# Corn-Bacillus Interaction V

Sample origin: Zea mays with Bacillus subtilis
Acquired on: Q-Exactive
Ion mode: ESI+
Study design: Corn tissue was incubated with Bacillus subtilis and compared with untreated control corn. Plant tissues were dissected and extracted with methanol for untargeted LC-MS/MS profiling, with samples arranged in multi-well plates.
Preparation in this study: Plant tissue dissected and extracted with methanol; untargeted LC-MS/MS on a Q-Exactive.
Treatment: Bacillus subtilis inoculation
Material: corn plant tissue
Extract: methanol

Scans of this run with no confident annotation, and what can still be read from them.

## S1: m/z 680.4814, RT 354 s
664.4579	19
663.4538	32	C42H64O4P+ (loss of NH3)
608.3951	28
607.3912	52	C38H56O4P+ (loss of C4H11N)
552.3318	24
551.3285	56	C34H48O4P+
496.2695	35
495.2661	100	C30H40O4P+
439.2033	50	C26H32O4P+
383.1409	28	C22H24O4P+
Annotation: Likely Tris(2,4-di-tert-butylphenyl)phosphate, CC(C)(C)c1ccc(OP(=O)(Oc2ccc(C(C)(C)C)cc2C(C)(C)C)Oc2ccc(C(C)(C)C)cc2C(C)(C)C)c(C(C)(C)C)c1 (C42H63O4P, [M+NH4]+). Confidence 0.85.
Ranked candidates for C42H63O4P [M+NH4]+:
- Tris(2,4-di-tert-butylphenyl)phosphate, CC(C)(C)c1ccc(OP(=O)(Oc2ccc(C(C)(C)C)cc2C(C)(C)C)Oc2ccc(C(C)(C)C)cc2C(C)(C)C)c(C(C)(C)C)c1 (0.85)
- other (0.15)

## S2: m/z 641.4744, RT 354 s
299.1682	11
298.1645	63	C15H24NO5+
281.1605	11
281.1378	22	C15H21O5+
280.1541	100	C15H22NO4+
262.1437	24	C15H20NO3+
244.1333	13	C15H18NO2+
235.1327	18	C14H19O3+
234.1490	28	C14H20NO2+
216.1386	23	C14H18NO+
Annotation: Best ion formula, uncertain: C35H65N2O8+. Confidence 0.67.

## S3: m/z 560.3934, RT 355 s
560.3930	100	C31H55NNaO6+ precursor
501.3741	6
500.3715	15	C29H51NNaO4+ (loss of C2H4O2)
448.2671	10	C23H39NNaO6+
388.2461	12	C21H35NNaO4+
254.1388	11	C13H20NO4+
241.1109	5	C15H15NO2+•
236.1281	11	C13H18NO3+
197.0806	5	C10H13O4+
190.1228	7	C12H16NO+
Annotation: C31H55NNaO6+; most likely C31H55NO6 as [M+Na]+. No structure assigned. A better scan would help confirm this. Confidence 0.78.

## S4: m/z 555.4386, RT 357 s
366.2643	8	C21H36NO4+
337.2740	9	C21H37O3+
257.1746	10	C14H25O4+
255.1421	15
254.1386	100	C13H20NO4+
237.1317	15
236.1282	86	C13H18NO3+
208.1333	15	C12H18NO2+
190.1227	23	C12H16NO+
163.1119	10	C11H15O+
Annotation: Best ion formula, uncertain: C31H59N2O6+. Confidence 0.57.

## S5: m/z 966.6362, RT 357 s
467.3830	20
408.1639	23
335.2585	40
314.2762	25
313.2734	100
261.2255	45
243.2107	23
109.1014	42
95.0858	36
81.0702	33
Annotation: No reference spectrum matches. No formula scored well. Small ions: 109.1014 C8H13+, 95.0858 C7H11+, 81.0702 C6H9+.

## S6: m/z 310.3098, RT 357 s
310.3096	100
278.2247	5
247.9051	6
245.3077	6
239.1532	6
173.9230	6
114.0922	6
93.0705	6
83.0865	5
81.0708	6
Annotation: Best ion formula, uncertain: C20H40NO+.

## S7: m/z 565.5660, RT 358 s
310.3092	65	C20H40NO+
282.2782	75	C18H36NO+
147.1169	69	C11H15+
145.1013	83	C11H13+
133.1012	75	C10H13+
121.1012	75	C9H13+
119.0856	100	C9H11+
107.0856	54	C8H11+
105.0700	89	C8H9+
93.0699	53	C7H9+
Annotation: [M+H]+ of C36H72N2O2; a weak lead is N-[2-(hexadecanoylamino)ethyl]octadecanamide, CCCCCCCCCCCCCCCCCC(=O)NCCNC(=O)CCCCCCCCCCCCCCC or something close to it. A better scan would help confirm this. Confidence 0.63.
Ranked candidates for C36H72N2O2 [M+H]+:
- N-[2-(hexadecanoylamino)ethyl]octadecanamide, CCCCCCCCCCCCCCCCCC(=O)NCCNC(=O)CCCCCCCCCCCCCCC (0.63)
- other (0.37)

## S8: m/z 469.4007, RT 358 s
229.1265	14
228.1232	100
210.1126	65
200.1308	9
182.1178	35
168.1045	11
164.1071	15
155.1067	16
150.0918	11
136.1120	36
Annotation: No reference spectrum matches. Ranked ion formulas (unconfirmed): C27H53N2O4+ 0.62. If right, neutral C27H52N2O4, [M+H]+. Assuming C27H53N2O4+: fragment formulas: 228.1232 C11H18NO4+, 210.1126 C11H16NO3+, 182.1178 C10H16NO2+, 164.1071 C10H14NO+, 155.1067 C9H15O2+, 150.0918 C9H12NO+, 136.1120 C9H14N+.

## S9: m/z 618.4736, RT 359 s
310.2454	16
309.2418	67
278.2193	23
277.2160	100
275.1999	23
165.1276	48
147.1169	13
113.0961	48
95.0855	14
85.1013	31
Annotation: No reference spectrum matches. Ranked ion formulas (unconfirmed): C37H64NO6+ 0.78. Assuming C37H64NO6+: assigned ions: 309.2418 C19H33O3+, 277.2160 C18H29O2+, 275.1999 C18H27O2+, 165.1276 C11H17O+, 147.1169 C11H15+, 113.0961 C7H13O+, 95.0855 C7H11+, 85.1013 C6H13+.

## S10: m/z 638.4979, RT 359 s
310.2457	15
309.2418	62	C19H33O3+
278.2194	20
277.2159	100	C18H29O2+
165.1279	16	C11H17O+
121.1013	10	C9H13+
113.0961	12	C7H13O+
95.0858	11	C7H11+
93.0699	11	C7H9+
85.1013	11	C6H13+
Annotation: C37H68NO7+; most likely C37H64O7 as [M+NH4]+. No structure assigned. Confidence 0.75.

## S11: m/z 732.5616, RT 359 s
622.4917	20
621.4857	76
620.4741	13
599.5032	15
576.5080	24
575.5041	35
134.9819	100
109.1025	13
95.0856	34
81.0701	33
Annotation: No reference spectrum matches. No formula scored well. Small ions: 95.0856 C7H11+, 81.0701 C6H9+.

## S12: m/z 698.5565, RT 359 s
531.4047	28
491.3717	34
338.2823	25
337.2736	92	C21H37O3+
311.2935	100	C20H39O2+
229.1470	47	C15H19NO+•
109.1012	52	C8H13+
97.1014	24	C7H13+
95.0856	44	C7H11+
81.0701	58	C6H9+
Annotation: Best ion formula, uncertain: C40H76NO8+. Confidence 0.77.

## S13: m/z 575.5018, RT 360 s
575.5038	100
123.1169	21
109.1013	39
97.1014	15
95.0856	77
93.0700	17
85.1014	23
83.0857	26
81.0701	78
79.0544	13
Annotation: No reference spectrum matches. Ranked ion formulas (unconfirmed): C37H67O4+ 0.61. Assuming C37H67O4+: fragment formulas: 123.1169 C9H15+, 109.1013 C8H13+, 97.1014 C7H13+, 95.0856 C7H11+, 93.0700 C7H9+, 85.1014 C6H13+, 83.0857 C6H11+, 81.0701 C6H9+, 79.0544 C6H7+.

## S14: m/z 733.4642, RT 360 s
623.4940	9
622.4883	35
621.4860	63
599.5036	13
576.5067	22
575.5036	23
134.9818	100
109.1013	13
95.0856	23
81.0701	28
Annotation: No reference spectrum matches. No formula scored well. Small ions: 109.1013 C8H13+, 95.0856 C7H11+, 81.0701 C6H9+.

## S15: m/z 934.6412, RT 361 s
581.2385	27	C32H37O10+
563.2275	25
528.3036	25
527.3002	71	C31H43O7+
471.2376	69	C27H35O7+
416.1786	26
415.1752	100	C23H27O7+
219.1745	45	C15H23O+ (piece *Cc1cc(C(C)(C)C)c(O)c(C(C)(C)C)c1)
163.1118	50	C11H15O+
107.0491	25	C7H7O+ hydroxybenzyl
Annotation: Likely CC(C)(C)c1cc(CCC(=O)OCC(CO)(COC(=O)CCc2cc(C(C)(C)C)c(O)c(C(C)(C)C)c2)COC(=O)CCc2cc(C(C)(C)C)c(O)c(C(C)(C)C)c2)cc(C(C)(C)C)c1O (C56H84O10, [M+NH4]+). Confidence 0.75.
Ranked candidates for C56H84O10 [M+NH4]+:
- CC(C)(C)c1cc(CCC(=O)OCC(CO)(COC(=O)CCc2cc(C(C)(C)C)c(O)c(C(C)(C)C)c2)COC(=O)CCc2cc(C(C)(C)C)c(O)c(C(C)(C)C)c2)cc(C(C)(C)C)c1O (0.75)
- other (0.25)

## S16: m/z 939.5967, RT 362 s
939.5983	100	C51H88O13P+ precursor
662.3536	11
661.3376	19	C32H54O12P+
601.3285	10
592.2745	5
464.2331	5
404.2154	10
219.1752	26	C15H23O+
177.0548	41	C10H9O3+
145.0303	12
Annotation: A weak lead: PI 42:6, C51H87O13P, [M+H]+. A better scan would help confirm this. Confidence 0.69.

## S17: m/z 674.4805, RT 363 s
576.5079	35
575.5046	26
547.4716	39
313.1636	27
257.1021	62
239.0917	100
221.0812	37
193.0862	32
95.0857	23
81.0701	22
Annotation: Best ion formula, uncertain: C37H70O8P+. The selected precursor is its M+1 isotope peak. Confidence 0.51.

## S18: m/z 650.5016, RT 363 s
309.2417	63	C19H33O3+
307.2264	34	C19H31O3+
278.2197	24
277.2160	100	C18H29O2+
275.2013	44	C18H27O2+
165.1297	18
121.1013	29	C9H13+
95.0856	30	C7H11+
93.0709	21	C7H9+
81.0700	24	C6H9+
Annotation: Best ion formula, uncertain: C38H68NO7+. A better scan would help confirm this. Confidence 0.60.

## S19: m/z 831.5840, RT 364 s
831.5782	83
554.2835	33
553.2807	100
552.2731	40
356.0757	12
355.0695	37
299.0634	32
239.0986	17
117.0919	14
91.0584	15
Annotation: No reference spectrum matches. No formula scored well. Small ions: 117.0919 C6H13O2+.

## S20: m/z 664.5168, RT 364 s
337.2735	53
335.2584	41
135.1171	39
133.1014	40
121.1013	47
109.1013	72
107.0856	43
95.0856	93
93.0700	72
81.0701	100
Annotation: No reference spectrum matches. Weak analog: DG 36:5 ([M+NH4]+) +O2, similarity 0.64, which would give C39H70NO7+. Ranked ion formulas (unconfirmed): C39H70NO7+ 0.44. Small ions: 135.1171 C10H15+, 133.1014 C10H13+, 121.1013 C9H13+, 109.1013 C8H13+, 107.0856 C8H11+, 95.0856 C7H11+, 93.0700 C7H9+, 81.0701 C6H9+.

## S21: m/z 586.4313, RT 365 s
269.1381	15	C14H21O5+
229.0705	7	C10H13O6+
213.0759	100	C10H13O5+
211.0603	13	C10H11O5+
195.0652	10	C10H11O4+
193.0497	16	C10H9O4+
185.0811	11	C9H13O4+
167.0703	15	C9H11O3+
149.0601	7	C9H9O2+
139.0756	13	C8H11O2+
Annotation: Best ion formula, uncertain: C32H60NO8+. Confidence 0.59.

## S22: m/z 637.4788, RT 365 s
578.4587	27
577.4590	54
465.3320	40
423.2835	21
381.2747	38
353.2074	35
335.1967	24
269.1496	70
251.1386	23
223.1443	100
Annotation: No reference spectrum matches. Ranked ion formulas (unconfirmed): C36H65N2O7+ 0.41. Mass differences fit C2H4O2 to 577.4590.

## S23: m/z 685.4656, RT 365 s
685.4653	100	C39H66NaO8+ precursor
575.5034	58
573.4852	9
405.2251	25	C21H34NaO6+
350.2017	13
349.1988	56	C18H30NaO5+
109.1012	10	C8H13+
95.0856	21	C7H11+
83.0865	8	C6H11+
81.0700	19	C6H9+
Annotation: C39H66NaO8+; most likely C39H66O8 as [M+Na]+. No structure assigned. Another ion of the same compound would help confirm this. Confidence 0.73.

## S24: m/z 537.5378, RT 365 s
537.5454	4
310.3127	1
300.3125	4
299.3051	20	C18H39N2O+
284.2882	1
283.2817	21
282.2781	100	C18H36NO+
282.2493	5
281.2944	26	C18H37N2+
Annotation: [M+H]+ of C34H68N2O2; a weak lead is N-[2-(hexadecanoylamino)ethyl]hexadecanamide, CCCCCCCCCCCCCCCC(=O)NCCNC(=O)CCCCCCCCCCCCCCC or something close to it. Likely class: Fatty Acyls. Confidence 0.68.
Ranked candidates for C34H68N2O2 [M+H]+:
- N-[2-(hexadecanoylamino)ethyl]hexadecanamide, CCCCCCCCCCCCCCCC(=O)NCCNC(=O)CCCCCCCCCCCCCCC (0.68)
- other (0.32)

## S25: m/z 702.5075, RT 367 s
575.5037	100	C37H67O4+
574.4915	9
573.4885	16	C37H65O4+
169.0261	9	C4H10O5P+
123.1169	7	C9H15+
109.1013	11	C8H13+
95.0856	23	C7H11+
85.1013	7	C6H13+
83.0857	8	C6H11+
81.0701	21	C6H9+
Annotation: Best ion formula, uncertain: C38H73NO8P+. Confidence 0.68.
Ranked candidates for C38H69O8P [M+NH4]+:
- CCC=CCC=CCC=CCCCCCCCC(=O)OC(COC(=O)CCCCCCCCCCCCCCC)COP(=O)(O)OC (0.13)
- other (0.87)

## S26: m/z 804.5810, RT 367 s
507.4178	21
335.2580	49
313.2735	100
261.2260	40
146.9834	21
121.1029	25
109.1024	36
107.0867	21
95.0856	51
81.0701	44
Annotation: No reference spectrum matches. No formula scored well. Small ions: 95.0856 C7H11+, 81.0701 C6H9+.

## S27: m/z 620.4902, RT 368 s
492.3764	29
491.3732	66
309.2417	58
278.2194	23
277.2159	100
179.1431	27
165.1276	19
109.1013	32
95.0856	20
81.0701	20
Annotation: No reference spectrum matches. Ranked ion formulas (unconfirmed): C37H66NO6+ 0.30. Small ions: 165.1276 C11H17O+, 109.1013 C8H13+, 95.0856 C7H11+, 81.0701 C6H9+.

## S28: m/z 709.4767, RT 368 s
709.4785	26	C38H71NaO8P+ precursor
599.5021	47	C37H68NaO4+
598.4895	45
597.4861	89
575.5034	16
134.9818	100	CH5NaO4P+
109.1013	17	C8H13+
95.0856	35	C7H11+
93.0699	12	C7H9+
81.0701	33	C6H9+
Annotation: C38H71NaO8P+; most likely C38H71O8P as [M+Na]+. No structure assigned. Likely class: Glycerophospholipids. Confidence 0.94.
Ranked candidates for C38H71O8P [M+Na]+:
- CCCCCC=CCC=CCCCCCCCC(=O)OC(COC(=O)CCCCCCCCCCCCCCC)COP(=O)(O)OC (0.30)
- CCCC=CCC=CCCCCCCCC(=O)OC(COC(=O)CCCCCCCCCCCCCCCCC)COP(=O)(O)OC (0.07)
- other (0.63)

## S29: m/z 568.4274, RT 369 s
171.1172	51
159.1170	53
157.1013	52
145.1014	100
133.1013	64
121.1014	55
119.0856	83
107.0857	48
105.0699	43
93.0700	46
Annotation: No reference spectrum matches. Ranked ion formulas (unconfirmed): C36H59NO2P+ 0.13. Small ions: 171.1172 C13H15+, 159.1170 C12H15+, 157.1013 C12H13+, 145.1014 C11H13+, 133.1013 C10H13+, 121.1014 C9H13+, 119.0856 C9H11+, 107.0857 C8H11+, 105.0699 C8H9+, 93.0700 C7H9+.

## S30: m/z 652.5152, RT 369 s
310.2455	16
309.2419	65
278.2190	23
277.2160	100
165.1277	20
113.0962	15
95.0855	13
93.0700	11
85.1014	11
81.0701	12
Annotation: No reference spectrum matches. No formula scored well. Small ions: 165.1277 C11H17O+, 113.0962 C7H13O+, 95.0855 C7H11+, 93.0700 C7H9+, 85.1014 C6H13+, 81.0701 C6H9+.

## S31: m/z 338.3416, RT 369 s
338.3416	100	C22H44NO+ precursor
321.3150	43	C22H41O+ (loss of NH3)
303.3040	37	C22H39+ (loss of H2O + NH3)
135.1169	43	C10H15+
111.1169	42	C8H15+
109.1013	37	C8H13+
97.1013	81	C7H13+
95.0856	54	C7H11+
83.0857	79	C6H11+
81.0701	52	C6H9+
Annotation: C22H44NO+; most likely C22H43NO as [M+H]+. No structure assigned. Confidence 0.98.

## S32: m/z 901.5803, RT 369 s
623.2877	29	C36H39N4O6+
592.2646	38
591.2612	100	C35H35N4O5+
564.2705	23
563.2670	46	C34H35N4O4+
559.2341	22	C34H31N4O4+
532.2426	21
531.2394	51	C33H31N4O3+
515.2434	15
485.2340	14
Annotation: C56H77N4O6+; most likely C56H76N4O6 as [M+H]+. No structure assigned. Confidence 0.74.
Ranked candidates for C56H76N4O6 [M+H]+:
- C=CC1=C(C)C2=NC1=CC1=NC(=CC3=C(C)C4=C(O)C(OC)(C(=O)OC)C(=C5NC(=C2)C(C)C5CCC(=O)OCC=C(C)CCCC(C)CCCC(C)CCCC(C)C)C4=N3)C(CC)=C1C (0.19)
- other (0.81)

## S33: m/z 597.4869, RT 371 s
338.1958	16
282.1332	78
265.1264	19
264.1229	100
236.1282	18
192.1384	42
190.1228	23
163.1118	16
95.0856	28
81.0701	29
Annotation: The ion is C39H65O4+. A better scan would help confirm this. Some main peaks are unassigned, so the spectrum may be mixed.

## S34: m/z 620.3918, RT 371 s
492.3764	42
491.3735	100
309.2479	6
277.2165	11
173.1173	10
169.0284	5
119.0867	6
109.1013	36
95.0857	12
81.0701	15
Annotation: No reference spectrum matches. No formula scored well. Small ions: 109.1013 C8H13+, 95.0857 C7H11+, 81.0701 C6H9+.
